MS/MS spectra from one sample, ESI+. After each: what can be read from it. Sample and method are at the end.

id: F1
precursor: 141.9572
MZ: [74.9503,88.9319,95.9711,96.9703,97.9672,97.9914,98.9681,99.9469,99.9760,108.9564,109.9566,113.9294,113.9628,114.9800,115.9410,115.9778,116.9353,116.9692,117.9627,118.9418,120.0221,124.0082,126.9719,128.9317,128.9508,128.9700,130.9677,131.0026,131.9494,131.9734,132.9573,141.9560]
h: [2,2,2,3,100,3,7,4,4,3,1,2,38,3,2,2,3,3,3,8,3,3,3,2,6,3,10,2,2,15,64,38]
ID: Likely inorganic or metal-containing ion. tR 847 s.

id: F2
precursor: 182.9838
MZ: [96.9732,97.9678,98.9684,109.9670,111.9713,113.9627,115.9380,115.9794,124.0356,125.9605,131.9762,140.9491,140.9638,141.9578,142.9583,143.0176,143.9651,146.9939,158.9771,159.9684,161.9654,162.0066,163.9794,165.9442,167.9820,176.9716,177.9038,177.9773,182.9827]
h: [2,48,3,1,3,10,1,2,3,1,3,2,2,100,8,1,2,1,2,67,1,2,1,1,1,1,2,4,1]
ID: Likely inorganic or metal-containing ion. tR 853 s.

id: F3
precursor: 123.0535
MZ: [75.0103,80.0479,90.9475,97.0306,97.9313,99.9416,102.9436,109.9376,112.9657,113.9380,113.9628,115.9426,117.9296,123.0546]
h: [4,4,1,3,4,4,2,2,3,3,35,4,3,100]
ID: Likely inorganic or metal-containing ion. A better scan would help confirm this. tR 854 s.

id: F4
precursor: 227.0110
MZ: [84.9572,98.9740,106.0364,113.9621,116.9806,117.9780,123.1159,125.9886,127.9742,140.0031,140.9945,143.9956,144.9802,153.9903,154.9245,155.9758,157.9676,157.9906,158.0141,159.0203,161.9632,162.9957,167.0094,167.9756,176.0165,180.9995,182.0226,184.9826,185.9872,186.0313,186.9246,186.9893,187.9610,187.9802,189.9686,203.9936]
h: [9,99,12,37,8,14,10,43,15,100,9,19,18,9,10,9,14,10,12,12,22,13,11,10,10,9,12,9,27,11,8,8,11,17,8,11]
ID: Neutral losses: CH2O2 + H2O to 162.9957. Candidate ion formulas, none certain: C8H7N2O4S+ (58% of fragment height). The first would be C8H6N2O4S as [M+H]+. If C8H7N2O4S+: peaks explained: 113.9621 C3NO2S+, 98.9740 H3O4S+. tR 857 s.

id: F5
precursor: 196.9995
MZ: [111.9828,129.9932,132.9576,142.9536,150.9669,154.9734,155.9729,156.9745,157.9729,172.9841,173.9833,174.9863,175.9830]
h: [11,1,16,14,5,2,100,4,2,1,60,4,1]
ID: Likely inorganic or metal-containing ion. tR 863 s.

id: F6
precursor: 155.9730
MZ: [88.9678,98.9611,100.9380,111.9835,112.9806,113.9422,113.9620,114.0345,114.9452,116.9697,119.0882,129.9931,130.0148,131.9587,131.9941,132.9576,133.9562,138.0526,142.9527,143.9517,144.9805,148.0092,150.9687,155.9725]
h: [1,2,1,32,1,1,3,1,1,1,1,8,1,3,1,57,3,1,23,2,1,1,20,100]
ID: Likely inorganic or metal-containing ion. tR 864 s.

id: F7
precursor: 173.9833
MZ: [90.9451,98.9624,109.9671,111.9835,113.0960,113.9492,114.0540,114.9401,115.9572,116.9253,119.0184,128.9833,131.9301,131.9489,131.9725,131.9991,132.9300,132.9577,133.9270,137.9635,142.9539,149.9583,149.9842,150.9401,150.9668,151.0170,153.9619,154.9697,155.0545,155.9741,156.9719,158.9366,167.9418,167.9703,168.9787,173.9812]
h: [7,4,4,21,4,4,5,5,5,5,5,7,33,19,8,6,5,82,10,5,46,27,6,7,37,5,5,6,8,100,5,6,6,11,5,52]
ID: Likely inorganic or metal-containing ion. tR 869 s.

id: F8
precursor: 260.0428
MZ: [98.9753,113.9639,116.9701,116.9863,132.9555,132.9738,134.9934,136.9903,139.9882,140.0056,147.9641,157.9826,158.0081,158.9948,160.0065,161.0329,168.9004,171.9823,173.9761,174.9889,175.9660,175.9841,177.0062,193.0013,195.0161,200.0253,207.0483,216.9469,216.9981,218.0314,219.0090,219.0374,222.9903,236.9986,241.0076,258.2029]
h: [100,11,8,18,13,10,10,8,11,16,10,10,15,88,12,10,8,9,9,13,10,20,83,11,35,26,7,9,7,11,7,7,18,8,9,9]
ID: Reads as calcium adduct ion (CaC8H14NO6+). tR 871 s.

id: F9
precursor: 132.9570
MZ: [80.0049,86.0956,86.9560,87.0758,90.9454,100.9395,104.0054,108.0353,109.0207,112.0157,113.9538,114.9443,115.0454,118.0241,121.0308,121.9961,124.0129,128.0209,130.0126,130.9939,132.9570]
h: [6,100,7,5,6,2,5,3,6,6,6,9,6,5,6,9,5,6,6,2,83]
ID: Reads as iron adduct ion (FeC2H5O3+). A better scan would help confirm this. tR 872 s.

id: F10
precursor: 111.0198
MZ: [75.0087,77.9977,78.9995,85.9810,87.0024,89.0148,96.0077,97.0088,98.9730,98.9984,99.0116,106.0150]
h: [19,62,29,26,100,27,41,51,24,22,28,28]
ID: Tentative composition C2H8O3P+. A better scan would help confirm this. Some main peaks are unassigned, so the spectrum may be mixed. tR 873 s.

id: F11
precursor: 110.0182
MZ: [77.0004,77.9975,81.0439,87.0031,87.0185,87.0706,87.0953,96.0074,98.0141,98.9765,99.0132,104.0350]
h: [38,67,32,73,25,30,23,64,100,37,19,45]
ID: Reads as magnesium adduct ion (MgC2H7O2Na+). A better scan would help confirm this. tR 874 s.

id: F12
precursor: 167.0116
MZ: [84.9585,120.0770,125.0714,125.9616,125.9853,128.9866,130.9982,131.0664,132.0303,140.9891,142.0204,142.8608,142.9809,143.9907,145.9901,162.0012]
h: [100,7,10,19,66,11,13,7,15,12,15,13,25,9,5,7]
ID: Reads as calcium adduct ion (CaC5H7N2O2+). A better scan would help confirm this. tR 876 s.

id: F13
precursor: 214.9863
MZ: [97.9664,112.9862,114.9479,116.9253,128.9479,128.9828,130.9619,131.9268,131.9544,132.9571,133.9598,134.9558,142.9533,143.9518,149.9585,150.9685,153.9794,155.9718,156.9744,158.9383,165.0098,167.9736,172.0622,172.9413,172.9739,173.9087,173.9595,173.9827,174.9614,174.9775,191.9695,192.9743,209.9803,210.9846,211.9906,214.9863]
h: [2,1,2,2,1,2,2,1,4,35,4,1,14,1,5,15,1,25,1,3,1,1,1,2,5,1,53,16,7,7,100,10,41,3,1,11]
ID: Likely inorganic or metal-containing ion. tR 878 s.

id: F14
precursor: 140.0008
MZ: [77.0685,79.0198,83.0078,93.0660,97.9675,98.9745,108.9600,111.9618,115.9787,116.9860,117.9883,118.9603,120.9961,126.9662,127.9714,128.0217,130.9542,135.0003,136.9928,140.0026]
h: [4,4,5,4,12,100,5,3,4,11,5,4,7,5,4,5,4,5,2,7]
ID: Likely inorganic or metal-containing ion. tR 880 s.

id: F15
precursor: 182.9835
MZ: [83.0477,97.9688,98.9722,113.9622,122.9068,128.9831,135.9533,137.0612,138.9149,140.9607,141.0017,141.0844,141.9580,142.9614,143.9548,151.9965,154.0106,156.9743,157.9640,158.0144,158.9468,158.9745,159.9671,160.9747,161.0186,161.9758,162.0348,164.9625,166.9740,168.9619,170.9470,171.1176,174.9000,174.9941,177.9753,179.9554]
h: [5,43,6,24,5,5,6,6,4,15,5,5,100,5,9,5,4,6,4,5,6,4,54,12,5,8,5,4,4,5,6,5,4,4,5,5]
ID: Likely inorganic or metal-containing ion. tR 887 s.

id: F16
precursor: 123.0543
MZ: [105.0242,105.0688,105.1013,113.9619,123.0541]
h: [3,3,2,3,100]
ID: Tentative composition C6H7N2O+. tR 888 s.

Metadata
Sample origin: Mus musculus
MS platform: maXis
Study: CalTech murine model autism study
